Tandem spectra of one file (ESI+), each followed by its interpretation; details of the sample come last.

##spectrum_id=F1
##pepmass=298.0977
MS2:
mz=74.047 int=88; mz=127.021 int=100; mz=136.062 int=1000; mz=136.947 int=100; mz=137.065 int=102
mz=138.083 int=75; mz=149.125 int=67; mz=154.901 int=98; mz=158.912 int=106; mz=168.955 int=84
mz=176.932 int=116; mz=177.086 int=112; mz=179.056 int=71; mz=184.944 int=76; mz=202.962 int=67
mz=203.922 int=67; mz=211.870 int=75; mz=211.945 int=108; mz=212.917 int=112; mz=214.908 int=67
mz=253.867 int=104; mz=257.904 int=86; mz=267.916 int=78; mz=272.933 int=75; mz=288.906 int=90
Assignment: [M+H]+ of C11H15N5O3S; best candidate, uncertain: 5'-methylthioadenosine, CSCC1OC(n2cnc3c(N)ncnc32)C(O)C1O. A better scan would help confirm this. Elutes at 142 s.
Peaks: 127.021: C6H7OS+; 136.062: C5H6N5+; 179.056: C7H7N4O2+
Structure candidates for C11H15N5O3S [M+H]+, most likely first: 5'-methylthioadenosine, CSCC1OC(n2cnc3c(N)ncnc32)C(O)C1O: 67%; not listed: 33%

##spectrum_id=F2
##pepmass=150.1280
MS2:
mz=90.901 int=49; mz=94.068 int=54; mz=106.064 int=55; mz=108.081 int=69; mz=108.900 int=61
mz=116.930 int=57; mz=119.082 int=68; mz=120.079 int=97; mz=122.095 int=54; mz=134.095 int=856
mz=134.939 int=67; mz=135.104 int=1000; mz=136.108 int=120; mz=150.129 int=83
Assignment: Tentative composition C10H16N+. Elutes at 161 s.
Peaks: 106.064: C7H8N+; 108.081: C7H10N+; 120.079: C8H10N+; 122.095: C8H12N+; 134.095: C9H12N+; 150.129: C10H16N+ (precursor)

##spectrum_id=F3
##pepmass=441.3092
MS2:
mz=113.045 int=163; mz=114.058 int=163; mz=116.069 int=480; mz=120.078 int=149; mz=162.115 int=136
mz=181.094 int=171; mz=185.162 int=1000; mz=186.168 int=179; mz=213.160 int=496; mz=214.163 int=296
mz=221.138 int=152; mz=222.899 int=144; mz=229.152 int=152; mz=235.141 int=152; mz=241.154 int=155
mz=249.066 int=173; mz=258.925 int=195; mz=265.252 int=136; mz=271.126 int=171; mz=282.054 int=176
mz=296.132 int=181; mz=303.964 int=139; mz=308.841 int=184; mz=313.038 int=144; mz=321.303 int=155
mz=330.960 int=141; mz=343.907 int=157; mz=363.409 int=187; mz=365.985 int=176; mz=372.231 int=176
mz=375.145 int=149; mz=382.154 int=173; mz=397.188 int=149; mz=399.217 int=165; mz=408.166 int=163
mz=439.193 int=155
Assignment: Ion formula C22H41N4O5+; adduct and structure open. A better scan would help confirm this. Some main peaks are unassigned, so the spectrum may be mixed. Elutes at 210 s.

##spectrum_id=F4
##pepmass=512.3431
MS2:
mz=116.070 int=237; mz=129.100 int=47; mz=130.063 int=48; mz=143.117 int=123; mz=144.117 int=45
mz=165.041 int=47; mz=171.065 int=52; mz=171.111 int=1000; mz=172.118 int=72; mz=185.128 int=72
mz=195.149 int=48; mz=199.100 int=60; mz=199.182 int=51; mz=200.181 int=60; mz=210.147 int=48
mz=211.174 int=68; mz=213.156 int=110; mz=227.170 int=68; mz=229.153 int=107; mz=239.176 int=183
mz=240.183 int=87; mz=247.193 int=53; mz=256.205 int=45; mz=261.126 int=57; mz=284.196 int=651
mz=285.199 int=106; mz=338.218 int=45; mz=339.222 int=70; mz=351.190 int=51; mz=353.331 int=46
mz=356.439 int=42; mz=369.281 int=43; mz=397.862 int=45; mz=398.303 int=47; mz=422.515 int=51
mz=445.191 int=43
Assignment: C25H46N5O6+; most likely C25H45N5O6 as [M+H]+. No structure assigned. A better scan would help confirm this. Elutes at 214 s.
Peaks: 116.070: C5H10NO2+; 143.117: C7H15N2O+; 165.041: C6H5N4O2+; 172.118: C6H14N5O+; 185.128: C9H17N2O2+; 195.149: C11H19N2O+; 199.182: C11H23N2O+; 229.153: C11H21N2O3+; 239.176: C13H23N2O2+; 240.183: C11H22N5O+; 284.196: C14H26N3O3+; 338.218: C16H28N5O3+; 339.222: C13H31N4O6+; 351.190: C18H27N2O5+; 353.331: C20H41N4O+; 398.303: C21H40N3O4+

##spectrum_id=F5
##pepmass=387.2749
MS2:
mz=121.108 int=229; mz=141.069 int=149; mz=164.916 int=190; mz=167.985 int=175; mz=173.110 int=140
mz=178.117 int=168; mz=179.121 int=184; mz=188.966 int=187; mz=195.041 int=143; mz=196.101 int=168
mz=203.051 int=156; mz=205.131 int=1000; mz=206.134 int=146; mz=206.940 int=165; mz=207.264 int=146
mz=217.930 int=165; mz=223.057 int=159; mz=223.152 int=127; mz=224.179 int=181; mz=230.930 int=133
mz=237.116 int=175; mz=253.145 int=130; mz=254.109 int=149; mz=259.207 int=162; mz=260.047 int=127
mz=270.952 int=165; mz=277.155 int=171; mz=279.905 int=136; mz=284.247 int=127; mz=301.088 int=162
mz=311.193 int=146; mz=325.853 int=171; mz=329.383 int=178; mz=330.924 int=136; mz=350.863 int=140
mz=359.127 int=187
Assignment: Ion formula C20H36N4NaO2+; adduct and structure open. A better scan would help confirm this. Some main peaks are unassigned, so the spectrum may be mixed. Elutes at 219 s.

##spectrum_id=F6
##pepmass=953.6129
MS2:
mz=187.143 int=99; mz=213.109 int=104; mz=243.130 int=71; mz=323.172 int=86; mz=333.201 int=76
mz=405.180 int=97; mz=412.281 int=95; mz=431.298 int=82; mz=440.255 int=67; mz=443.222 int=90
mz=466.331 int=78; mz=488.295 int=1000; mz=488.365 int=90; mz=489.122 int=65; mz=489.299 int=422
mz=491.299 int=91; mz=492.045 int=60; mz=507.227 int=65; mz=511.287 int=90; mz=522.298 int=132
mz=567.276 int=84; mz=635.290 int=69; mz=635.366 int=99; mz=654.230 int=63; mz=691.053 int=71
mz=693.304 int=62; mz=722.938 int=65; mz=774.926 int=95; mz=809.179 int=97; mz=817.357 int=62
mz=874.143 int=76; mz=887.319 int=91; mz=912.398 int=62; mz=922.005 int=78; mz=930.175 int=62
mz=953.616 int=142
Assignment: Tentative composition C52H86N2NaO12+. Elutes at 283 s.
Peaks: 187.143: C9H19N2O2+; 243.130: C9H20N2NaO4+; 953.616: C52H86N2NaO12+ (precursor)

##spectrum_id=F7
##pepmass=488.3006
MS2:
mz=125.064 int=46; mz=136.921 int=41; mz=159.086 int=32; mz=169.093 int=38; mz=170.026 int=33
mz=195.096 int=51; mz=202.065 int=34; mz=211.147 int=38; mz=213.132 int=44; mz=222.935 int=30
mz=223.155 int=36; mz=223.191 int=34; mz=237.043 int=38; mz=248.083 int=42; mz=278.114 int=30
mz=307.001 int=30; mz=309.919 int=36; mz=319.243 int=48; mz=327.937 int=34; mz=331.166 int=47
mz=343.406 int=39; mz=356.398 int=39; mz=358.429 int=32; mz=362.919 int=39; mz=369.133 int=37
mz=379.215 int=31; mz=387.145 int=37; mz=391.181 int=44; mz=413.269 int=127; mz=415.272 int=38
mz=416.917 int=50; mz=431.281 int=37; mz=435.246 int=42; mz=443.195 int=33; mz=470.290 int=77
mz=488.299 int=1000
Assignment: Tentative composition C26H43NNaO6+. A better scan would help confirm this. Elutes at 284 s.

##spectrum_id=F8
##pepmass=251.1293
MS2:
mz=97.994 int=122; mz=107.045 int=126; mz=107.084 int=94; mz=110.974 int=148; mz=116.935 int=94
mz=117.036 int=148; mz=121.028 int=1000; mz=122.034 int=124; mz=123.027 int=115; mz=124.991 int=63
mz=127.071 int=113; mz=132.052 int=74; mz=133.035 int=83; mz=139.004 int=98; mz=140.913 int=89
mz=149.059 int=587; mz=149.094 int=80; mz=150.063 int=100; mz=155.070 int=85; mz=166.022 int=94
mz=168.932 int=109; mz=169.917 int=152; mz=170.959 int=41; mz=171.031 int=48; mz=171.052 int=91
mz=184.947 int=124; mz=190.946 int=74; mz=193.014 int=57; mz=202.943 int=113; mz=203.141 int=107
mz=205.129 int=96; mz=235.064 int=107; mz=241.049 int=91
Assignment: Tentative composition C14H19O4+. Elutes at 288 s.

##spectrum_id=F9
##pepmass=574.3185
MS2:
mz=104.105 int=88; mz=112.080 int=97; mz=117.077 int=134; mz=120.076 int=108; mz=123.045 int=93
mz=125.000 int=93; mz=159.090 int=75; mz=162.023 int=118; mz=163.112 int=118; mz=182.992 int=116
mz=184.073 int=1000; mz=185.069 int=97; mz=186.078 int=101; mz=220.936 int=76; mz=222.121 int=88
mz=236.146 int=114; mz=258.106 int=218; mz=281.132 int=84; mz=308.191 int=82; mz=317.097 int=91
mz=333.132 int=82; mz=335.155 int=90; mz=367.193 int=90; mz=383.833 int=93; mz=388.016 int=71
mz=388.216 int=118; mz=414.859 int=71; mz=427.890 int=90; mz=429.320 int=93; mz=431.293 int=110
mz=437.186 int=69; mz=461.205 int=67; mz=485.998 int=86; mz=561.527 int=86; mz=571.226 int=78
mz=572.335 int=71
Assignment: Tentative composition C28H49NO9P+. A better scan would help confirm this. Elutes at 289 s.
Peaks: 123.045: C7H7O2+; 125.000: C2H6O4P+; 163.112: C11H15O+; 184.073: C5H15NO4P+; 236.146: C17H18N+; 317.097: C10H22O9P+; 333.132: C11H26O9P+; 429.320: C24H45O6+; 431.293: C23H44O5P+; 461.205: C25H34O6P+

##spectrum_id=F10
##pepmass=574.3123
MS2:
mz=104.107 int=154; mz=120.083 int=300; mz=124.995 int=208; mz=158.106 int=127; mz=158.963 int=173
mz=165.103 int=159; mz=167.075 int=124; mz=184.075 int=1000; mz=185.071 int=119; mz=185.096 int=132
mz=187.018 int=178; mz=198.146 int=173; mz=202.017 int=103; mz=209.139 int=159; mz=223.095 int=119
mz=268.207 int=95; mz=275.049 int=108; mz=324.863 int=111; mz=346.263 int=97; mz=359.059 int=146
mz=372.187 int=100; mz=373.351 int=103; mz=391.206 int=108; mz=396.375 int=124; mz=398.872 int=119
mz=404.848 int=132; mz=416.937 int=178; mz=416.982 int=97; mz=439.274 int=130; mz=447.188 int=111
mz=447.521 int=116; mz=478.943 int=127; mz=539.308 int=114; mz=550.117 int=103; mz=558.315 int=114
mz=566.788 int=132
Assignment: Tentative composition C28H49NO9P+. Elutes at 291 s.
Peaks: 104.107: C5H14NO+; 198.146: C11H20NO2+; 209.139: C9H21O5+; 223.095: C12H15O4+; 268.207: C19H26N+; 391.206: C15H36O9P+
Structure candidates for C28H50NO10P [M+H-H2O]+, most likely first: 2-(prostaglandin E2)-glycero-3-phosphocholine, CCCCCC(O)C=CC1C(O)CC(=O)C1CC=CCCCC(=O)OC(CO)COP(=O)([O-])OCC[N+](C)(C)C: 12%; 2-(prostaglandin H2)-glycero-3-phosphocholine, CCCCCC(O)C=CC1C2CC(OO2)C1CC=CCCCC(=O)OC(CO)COP(=O)([O-])OCC[N+](C)(C)C: 8%; not listed: 80%

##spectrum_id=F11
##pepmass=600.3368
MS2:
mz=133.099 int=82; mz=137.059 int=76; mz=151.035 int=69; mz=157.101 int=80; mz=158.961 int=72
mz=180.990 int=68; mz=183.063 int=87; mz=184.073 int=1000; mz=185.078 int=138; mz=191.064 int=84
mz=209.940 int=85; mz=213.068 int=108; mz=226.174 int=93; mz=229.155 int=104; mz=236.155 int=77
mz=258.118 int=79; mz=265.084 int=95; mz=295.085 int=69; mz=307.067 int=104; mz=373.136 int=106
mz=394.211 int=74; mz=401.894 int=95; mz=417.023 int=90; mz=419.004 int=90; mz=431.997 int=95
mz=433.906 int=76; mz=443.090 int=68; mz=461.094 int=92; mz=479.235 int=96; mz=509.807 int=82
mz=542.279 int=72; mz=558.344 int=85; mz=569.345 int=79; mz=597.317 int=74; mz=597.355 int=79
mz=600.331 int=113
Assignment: Tentative composition C30H51NO9P+. A better scan would help confirm this. Elutes at 297 s.
Peaks: 137.059: C8H9O2+; 157.101: C12H13+; 180.990: C4H6O6P+; 184.073: C5H15NO4P+; 479.235: C22H40O9P+; 600.331: C30H51NO9P+ (precursor)

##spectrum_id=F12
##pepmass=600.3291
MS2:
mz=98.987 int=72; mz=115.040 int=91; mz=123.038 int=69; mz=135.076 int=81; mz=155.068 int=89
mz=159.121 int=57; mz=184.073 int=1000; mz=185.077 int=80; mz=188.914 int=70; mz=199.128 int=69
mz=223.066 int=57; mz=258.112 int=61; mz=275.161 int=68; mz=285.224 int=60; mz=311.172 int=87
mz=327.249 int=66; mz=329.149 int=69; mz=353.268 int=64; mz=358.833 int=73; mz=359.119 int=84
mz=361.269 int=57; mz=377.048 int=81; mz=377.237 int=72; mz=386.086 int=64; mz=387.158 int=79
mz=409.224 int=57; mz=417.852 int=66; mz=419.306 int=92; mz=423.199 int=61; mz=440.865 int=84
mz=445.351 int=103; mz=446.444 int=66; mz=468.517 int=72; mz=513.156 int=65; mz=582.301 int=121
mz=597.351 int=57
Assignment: Tentative composition C30H51NO9P+. Likely class: Glycerophospholipids. Elutes at 298 s.
Peaks: 115.040: C5H7O3+; 184.073: C5H15NO4P+; 275.161: C17H23O3+; 285.224: C20H29O+; 353.268: C21H37O4+; 387.158: C18H28O7P+

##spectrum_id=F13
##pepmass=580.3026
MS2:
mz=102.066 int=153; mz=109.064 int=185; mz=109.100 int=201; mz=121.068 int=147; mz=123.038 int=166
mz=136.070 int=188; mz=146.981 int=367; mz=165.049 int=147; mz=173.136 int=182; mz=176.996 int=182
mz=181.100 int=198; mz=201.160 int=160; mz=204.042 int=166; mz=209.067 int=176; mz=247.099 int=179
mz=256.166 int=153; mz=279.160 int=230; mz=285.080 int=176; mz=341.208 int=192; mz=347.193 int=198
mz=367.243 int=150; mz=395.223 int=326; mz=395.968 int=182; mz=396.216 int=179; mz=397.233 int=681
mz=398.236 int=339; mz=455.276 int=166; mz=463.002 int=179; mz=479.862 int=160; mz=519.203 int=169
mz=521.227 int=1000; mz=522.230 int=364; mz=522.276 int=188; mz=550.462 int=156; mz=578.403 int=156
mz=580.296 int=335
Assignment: Tentative composition C28H48NNaO8P+. Another ion of the same compound would help confirm this. Elutes at 308 s.
Peaks: 146.981: C2H5NaO4P+; 279.160: C16H23O4+; 347.193: C15H33NaO5P+; 521.227: C25H39NaO8P+; 580.296: C28H48NNaO8P+ (precursor)

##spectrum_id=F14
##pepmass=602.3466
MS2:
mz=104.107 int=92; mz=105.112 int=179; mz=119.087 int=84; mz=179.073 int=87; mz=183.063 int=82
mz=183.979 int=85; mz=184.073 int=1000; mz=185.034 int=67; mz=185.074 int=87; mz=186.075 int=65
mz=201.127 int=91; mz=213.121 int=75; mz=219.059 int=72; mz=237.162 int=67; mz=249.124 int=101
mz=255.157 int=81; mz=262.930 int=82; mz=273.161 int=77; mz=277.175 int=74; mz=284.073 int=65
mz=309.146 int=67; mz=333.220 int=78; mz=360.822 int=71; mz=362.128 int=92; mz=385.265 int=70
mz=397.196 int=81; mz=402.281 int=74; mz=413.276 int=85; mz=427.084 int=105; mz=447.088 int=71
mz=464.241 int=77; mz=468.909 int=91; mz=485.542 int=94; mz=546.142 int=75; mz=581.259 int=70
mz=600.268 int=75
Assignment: A weak lead: PC 22:4;O, C30H52NO9P, [M+H]+. Elutes at 308 s.
Peaks: 104.107: C5H14NO+; 119.087: C9H11+; 184.073: C5H15NO4P+; 201.127: C14H17O+; 255.157: C14H23O4+; 333.220: C17H34O4P+; 397.196: C17H34O8P+; 464.241: C21H39NO8P+

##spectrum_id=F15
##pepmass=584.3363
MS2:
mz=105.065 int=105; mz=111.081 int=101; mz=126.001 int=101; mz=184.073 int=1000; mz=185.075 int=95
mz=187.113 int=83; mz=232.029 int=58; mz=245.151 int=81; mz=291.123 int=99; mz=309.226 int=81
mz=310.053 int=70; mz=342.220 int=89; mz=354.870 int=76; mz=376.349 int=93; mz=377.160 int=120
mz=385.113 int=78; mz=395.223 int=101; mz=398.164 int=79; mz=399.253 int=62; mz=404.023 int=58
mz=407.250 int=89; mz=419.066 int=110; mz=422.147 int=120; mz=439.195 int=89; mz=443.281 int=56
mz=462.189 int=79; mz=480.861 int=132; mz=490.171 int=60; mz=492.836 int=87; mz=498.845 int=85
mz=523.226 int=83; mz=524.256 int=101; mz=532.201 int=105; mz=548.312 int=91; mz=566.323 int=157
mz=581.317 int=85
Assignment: A weak lead: PC 22:4;O, C30H52NO9P, [M+H-H2O]+. A better scan would help confirm this. Elutes at 320 s.
Peaks: 111.081: C7H11O+; 184.073: C5H15NO4P+; 187.113: C13H15O+; 245.151: C16H21O2+; 342.220: C18H33NO3P+; 548.312: C30H47NO6P+; 566.323: C30H49NO7P+

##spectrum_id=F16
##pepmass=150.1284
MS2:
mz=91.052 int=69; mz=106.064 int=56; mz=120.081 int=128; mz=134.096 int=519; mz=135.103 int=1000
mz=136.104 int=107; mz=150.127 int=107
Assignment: Ion formula C10H16N+; adduct and structure open. Likely class: Pyridines and derivatives. A better scan would help confirm this. Elutes at 325 s.
Peaks: 91.052: C7H7+; 106.064: C7H8N+; 120.081: C8H10N+; 134.096: C9H12N+; 150.127: C10H16N+ (precursor)

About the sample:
Organism or sample type: Acropora yongei
Instrument: maXis
Extract: 70% methanol
Method: C18 UPLC, positive ESI, maXis Q-TOF
Material: coral tissue extract
Study: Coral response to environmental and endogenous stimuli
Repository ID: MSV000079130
